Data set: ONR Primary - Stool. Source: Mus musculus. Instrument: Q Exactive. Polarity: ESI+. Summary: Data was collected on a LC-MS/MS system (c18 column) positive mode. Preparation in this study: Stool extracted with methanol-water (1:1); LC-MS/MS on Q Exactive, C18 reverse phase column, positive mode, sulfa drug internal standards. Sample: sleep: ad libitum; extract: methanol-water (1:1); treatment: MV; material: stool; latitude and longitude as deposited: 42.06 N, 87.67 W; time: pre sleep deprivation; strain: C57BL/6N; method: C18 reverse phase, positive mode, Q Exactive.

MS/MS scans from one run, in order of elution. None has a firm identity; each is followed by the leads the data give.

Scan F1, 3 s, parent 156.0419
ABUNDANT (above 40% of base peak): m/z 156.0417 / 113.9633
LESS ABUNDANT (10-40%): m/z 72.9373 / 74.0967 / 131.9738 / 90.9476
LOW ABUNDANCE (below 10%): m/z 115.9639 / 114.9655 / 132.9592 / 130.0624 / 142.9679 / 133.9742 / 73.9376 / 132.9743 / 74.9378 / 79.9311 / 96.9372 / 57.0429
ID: Reads as inorganic or metal-containing ion. A better scan would help confirm this. Confidence 0.78.

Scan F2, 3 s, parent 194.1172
ABUNDANT (above 40% of base peak): m/z 194.1171 [C11H16NO2+ precursor] / 135.0437 [C8H7O2+ (C3H9N lost)]
LESS ABUNDANT (10-40%): m/z 58.0655 [C3H8N+ (C8H8O2 lost)]
LOW ABUNDANCE (below 10%): m/z 136.0471 / 107.0487
ID: [M]+ of C11H16NO2; a weak lead is (4-carboxyphenyl)methyl-trimethylazanium, C[N+](C)(C)Cc1ccc(C(=O)O)cc1 or something close to it. Confidence 0.52.
Ranked candidates for C11H16NO2 [M]+: (4-carboxyphenyl)methyl-trimethylazanium, C[N+](C)(C)Cc1ccc(C(=O)O)cc1: 0.35; (3-carboxyphenyl)methyl-trimethylazanium, C[N+](C)(C)Cc1cccc(C(=O)O)c1: 0.06; other: 0.59

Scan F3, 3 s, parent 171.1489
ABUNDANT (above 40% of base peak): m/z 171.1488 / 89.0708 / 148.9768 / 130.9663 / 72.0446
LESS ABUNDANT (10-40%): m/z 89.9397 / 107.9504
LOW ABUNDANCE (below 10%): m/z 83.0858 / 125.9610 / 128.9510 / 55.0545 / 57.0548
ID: [M+H]+ of C9H18N2O; best candidate, uncertain: 3-Cyclohexyl-1,1-dimethylurea, CN(C)C(=O)NC1CCCCC1.

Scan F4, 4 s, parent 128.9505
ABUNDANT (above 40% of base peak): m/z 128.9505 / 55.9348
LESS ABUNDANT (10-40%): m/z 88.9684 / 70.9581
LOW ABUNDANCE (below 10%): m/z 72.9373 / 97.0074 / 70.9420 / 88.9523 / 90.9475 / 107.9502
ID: Reads as inorganic or metal-containing ion. Confidence 0.80.

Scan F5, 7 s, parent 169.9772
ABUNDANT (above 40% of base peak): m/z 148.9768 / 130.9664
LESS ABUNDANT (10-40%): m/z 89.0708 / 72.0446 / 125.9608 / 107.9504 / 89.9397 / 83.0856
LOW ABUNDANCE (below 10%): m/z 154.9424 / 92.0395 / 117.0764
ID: Reads as inorganic or metal-containing ion. Confidence 0.80.

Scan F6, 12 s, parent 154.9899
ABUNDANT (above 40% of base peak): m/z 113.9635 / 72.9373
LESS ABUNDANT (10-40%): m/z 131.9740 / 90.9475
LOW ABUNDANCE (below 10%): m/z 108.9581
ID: Reads as inorganic or metal-containing ion. Confidence 0.80.

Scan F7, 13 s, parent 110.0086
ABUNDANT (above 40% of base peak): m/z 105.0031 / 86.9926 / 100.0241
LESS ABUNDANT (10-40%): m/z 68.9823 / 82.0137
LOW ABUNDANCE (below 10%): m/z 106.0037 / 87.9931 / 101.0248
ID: Probably not a sample metabolite as such: magnesium adduct ion, MgC3H4NO2+. Confidence 0.96.

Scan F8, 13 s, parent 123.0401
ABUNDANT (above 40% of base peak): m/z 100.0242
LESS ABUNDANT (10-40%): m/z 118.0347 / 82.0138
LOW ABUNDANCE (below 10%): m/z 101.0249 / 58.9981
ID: Probably not a sample metabolite as such: magnesium adduct ion, MgC4H7N2O+. Confidence 0.89.

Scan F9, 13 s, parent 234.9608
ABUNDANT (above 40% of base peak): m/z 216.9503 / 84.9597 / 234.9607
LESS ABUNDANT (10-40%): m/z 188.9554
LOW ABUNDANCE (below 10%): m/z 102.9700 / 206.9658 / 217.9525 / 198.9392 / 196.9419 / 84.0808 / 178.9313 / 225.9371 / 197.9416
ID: Reads as inorganic or metal-containing ion. Confidence 0.80.

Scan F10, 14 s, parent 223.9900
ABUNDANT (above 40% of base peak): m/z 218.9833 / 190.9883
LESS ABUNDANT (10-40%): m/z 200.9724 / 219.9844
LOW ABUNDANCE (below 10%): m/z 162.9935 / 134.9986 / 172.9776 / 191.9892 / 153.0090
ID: Reads as metal adduct ion. Confidence 0.58.

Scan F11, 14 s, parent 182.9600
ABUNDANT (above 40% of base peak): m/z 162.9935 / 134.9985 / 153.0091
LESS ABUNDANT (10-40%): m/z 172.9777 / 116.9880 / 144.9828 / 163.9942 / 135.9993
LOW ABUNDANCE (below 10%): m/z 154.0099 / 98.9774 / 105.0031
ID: Probably not a sample metabolite as such: calcium adduct ion, CaC6H2NO2Na+. Confidence 0.59.

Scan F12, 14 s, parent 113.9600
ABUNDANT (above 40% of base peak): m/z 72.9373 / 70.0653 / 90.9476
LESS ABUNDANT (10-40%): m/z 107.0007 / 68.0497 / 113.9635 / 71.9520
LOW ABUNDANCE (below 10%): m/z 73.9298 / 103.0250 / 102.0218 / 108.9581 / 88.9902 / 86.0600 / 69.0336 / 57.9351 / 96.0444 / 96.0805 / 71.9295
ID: Reads as inorganic or metal-containing ion. Confidence 0.80.

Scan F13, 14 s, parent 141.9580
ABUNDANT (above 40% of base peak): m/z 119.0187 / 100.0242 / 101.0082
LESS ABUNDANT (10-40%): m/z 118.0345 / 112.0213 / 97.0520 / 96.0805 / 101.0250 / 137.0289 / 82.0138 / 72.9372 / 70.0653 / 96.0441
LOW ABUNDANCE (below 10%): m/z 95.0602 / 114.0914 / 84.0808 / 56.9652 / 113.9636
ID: Reads as inorganic or metal-containing ion. A better scan would help confirm this. Confidence 0.78.

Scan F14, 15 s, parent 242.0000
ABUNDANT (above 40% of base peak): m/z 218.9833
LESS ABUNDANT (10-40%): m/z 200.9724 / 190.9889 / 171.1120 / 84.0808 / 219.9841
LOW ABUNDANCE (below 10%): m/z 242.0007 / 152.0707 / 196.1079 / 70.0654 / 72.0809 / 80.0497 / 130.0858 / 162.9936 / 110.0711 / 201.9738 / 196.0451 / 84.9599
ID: Reads as inorganic or metal-containing ion. A better scan would help confirm this. Confidence 0.75.

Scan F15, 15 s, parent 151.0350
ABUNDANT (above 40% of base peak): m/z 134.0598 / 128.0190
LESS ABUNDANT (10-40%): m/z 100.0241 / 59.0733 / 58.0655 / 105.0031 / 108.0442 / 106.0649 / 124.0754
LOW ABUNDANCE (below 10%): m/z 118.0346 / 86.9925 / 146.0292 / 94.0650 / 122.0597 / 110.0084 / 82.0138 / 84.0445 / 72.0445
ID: Probably not a sample metabolite as such: magnesium adduct ion, MgC5H7N2O2+. Confidence 0.65.

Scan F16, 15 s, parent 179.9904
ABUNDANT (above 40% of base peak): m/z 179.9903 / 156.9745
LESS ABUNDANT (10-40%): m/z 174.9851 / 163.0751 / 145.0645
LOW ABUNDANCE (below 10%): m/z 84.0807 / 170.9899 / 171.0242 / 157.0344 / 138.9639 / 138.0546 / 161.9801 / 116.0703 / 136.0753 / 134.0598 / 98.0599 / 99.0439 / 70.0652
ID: No confident match or formula.

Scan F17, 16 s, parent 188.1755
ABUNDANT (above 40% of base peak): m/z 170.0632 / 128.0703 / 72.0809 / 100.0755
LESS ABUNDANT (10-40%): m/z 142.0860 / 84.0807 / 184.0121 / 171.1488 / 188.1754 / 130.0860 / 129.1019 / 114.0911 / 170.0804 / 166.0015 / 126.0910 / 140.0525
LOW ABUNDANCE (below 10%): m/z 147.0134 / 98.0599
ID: [M+H]+ of C9H21N3O, probably N1-Acetylspermidine, CC(=O)NCCCNCCCCN.

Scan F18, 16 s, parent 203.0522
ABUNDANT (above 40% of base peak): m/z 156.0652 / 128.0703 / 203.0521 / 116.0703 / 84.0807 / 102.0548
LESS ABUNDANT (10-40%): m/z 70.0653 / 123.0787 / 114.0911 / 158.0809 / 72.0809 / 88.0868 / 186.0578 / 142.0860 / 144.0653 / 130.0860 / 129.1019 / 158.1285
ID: No annotation.

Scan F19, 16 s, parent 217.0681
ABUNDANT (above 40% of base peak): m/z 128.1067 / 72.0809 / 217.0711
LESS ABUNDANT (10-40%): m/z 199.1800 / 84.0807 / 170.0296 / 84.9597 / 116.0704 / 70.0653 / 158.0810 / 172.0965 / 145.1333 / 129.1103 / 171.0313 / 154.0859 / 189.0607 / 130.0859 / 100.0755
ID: Low-mass fragments fit 70.0653 C4H8N+. Possible markers: 70.0653 (proline immonium).

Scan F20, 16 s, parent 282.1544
ABUNDANT (above 40% of base peak): m/z 282.1542 [C11H24NO7+ precursor]
LESS ABUNDANT (10-40%): m/z 84.0808 [C5H10N+ (C6H14O7 lost)] / 60.0812 [C3H10N+]
LOW ABUNDANCE (below 10%): m/z 150.0773 / 130.0859 [C6H12NO2+ (C5H12O5 lost)] / 102.0911 [C5H12NO+ (C6H12O6 lost)] / 97.0282 [C5H5O2+ (C6H19NO5 lost)] / 72.0809 [C4H10N+] / 85.0283 [C4H5O2+ (C7H19NO5 lost)] / 70.0654 [C4H8N+] / 90.0913 [C4H12NO+ (C7H12O6 lost)] / 110.0712 / 192.1229 [C8H18NO4+ (C3H6O3 lost)] / 136.0616 / 152.0703 [C8H10NO2+ (C3H14O5 lost)] / 127.0387 [C6H7O3+ (C5H17NO4 lost)] / 69.0337 [C4H5O+] / 81.0336 [C5H5O+]
ID: Tentative composition C11H24NO7+. Confidence 0.53.

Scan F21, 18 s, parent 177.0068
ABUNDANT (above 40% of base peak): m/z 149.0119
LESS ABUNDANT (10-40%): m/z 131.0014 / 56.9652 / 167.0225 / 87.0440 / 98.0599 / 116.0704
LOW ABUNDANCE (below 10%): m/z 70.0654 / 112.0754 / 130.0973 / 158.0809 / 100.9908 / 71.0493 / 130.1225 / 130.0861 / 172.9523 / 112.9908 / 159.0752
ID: Probably not a sample metabolite as such: calcium adduct ion, CaC4H9O5+. Confidence 0.83.

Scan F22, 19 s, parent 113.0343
ABUNDANT (above 40% of base peak): m/z 113.0344 [C4H5N2O2+ precursor]
LESS ABUNDANT (10-40%): m/z 70.0289 [C3H4NO+ (HNCO lost)] / 96.0078 [C4H2NO2+ (NH3 lost)] / 72.9372 / 70.0653
LOW ABUNDANCE (below 10%): m/z 90.9475 / 95.0238 [C4H3N2O+ (H2O lost)] / 107.0006 / 95.0602 / 68.0497 / 56.9652 / 84.0807 / 100.0241 / 71.9294 / 102.0216 / 88.9902 / 86.0599 / 71.9520
ID: [M+H]+ of C4H4N2O2, probably Uracil, O=c1cc[nH]c(=O)[nH]1. Class: Diazines. Confidence 0.78.
Ranked candidates for C4H4N2O2 [M+H]+: Uracil, O=c1cc[nH]c(=O)[nH]1: 0.78; other: 0.22

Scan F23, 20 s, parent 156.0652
ABUNDANT (above 40% of base peak): m/z 156.0653 [C7H10NO3+ precursor] / 110.0711
LESS ABUNDANT (10-40%): m/z 138.0548 [C7H8NO2+ (H2O lost)] / 112.0391 [C5H6NO2+ (C2H4O lost)]
LOW ABUNDANCE (below 10%): m/z 110.0601 [C6H8NO+ (CH2O2 lost)] / 85.0760 / 95.0602 / 84.0443 [C4H6NO+ (C3H4O2 lost)] / 72.0809 [C4H10N+ (C3O3 lost)] / 82.0652 [C5H8N+ (C2H2O3 lost)] / 110.0962 / 128.0706 [C6H10NO2+ (CO lost)] / 84.0807 [C5H10N+ (C2O3 lost)] / 96.0442 [C5H6NO+ (C2H4O2 lost)] / 70.0653 [C4H8N+ (C3H2O3 lost)] / 133.0339 / 86.0600 [C4H8NO+ (C3H2O2 lost)] / 131.0187
ID: The ion is C7H10NO3+. A better scan would help confirm this. Confidence 0.94.

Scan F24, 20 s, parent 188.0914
ABUNDANT (above 40% of base peak): m/z 128.0704 [C6H10NO2+ (C2H4O2 lost)] / 142.0860 [C7H12NO2+ (CH2O2 lost)] / 188.0910 [C8H14NO4+ precursor]
LESS ABUNDANT (10-40%): m/z 170.0629 / 84.0807 [C5H10N+ (C3H4O4 lost)] / 100.0755 [C5H10NO+ (C3H4O3 lost)] / 72.0809 [C4H10N+ (C4H4O4 lost)] / 126.0911 [C7H12NO+ (CH2O3 lost)] / 170.0804 [C8H12NO3+ (H2O lost)] / 170.1172
LOW ABUNDANCE (below 10%): m/z 70.0653 [C4H8N+ (C4H6O4 lost)] / 82.0651 [C5H8N+ (C3H6O4 lost)] / 124.0755 [C7H10NO+ (CH2O2 + H2O lost)] / 144.1017 [C7H14NO2+ (CO2 lost)] / 172.0964 / 130.0860 [C6H12NO2+ (C2H2O2 lost)] / 98.0599 [C5H8NO+ (C3H6O3 lost)] / 171.1491
ID: Ion C8H14NO4+, likely [M+H]+ of C8H13NO4; structure open. Confidence 0.89.

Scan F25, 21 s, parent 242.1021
ABUNDANT (above 40% of base peak): m/z 242.1014 [C11H16NO5+ precursor]
LESS ABUNDANT (10-40%): m/z 196.0954 / 224.0915 [C11H14NO4+ (H2O lost)] / 112.0391 [C5H6NO2+ (C6H10O3 lost)] / 84.0808 [C5H10N+ (C6H6O5 lost)] / 152.0704 [C8H10NO2+ (C3H6O3 lost)] / 85.0284 [C4H5O2+ (C7H11NO3 lost)] / 126.0548 [C6H8NO2+ (C5H8O3 lost)] / 70.0654 [C4H8N+ (C7H8O5 lost)]
LOW ABUNDANCE (below 10%): m/z 150.0546 [C8H8NO2+ (C3H8O3 lost)] / 164.0701 [C9H10NO2+ (C2H6O3 lost)] / 96.0440 [C5H6NO+ (C6H10O4 lost)] / 130.0857 [C6H12NO2+ (C5H4O3 lost)] / 128.0813 / 87.0438 [C4H7O2+ (C7H9NO3 lost)] / 108.0439 [C6H6NO+ (C5H10O4 lost)] / 138.0545 [C7H8NO2+ (C4H8O3 lost)] / 71.0491 [C4H7O+ (C7H9NO4 lost)]
ID: The ion is C11H16NO5+. Confidence 1.00.
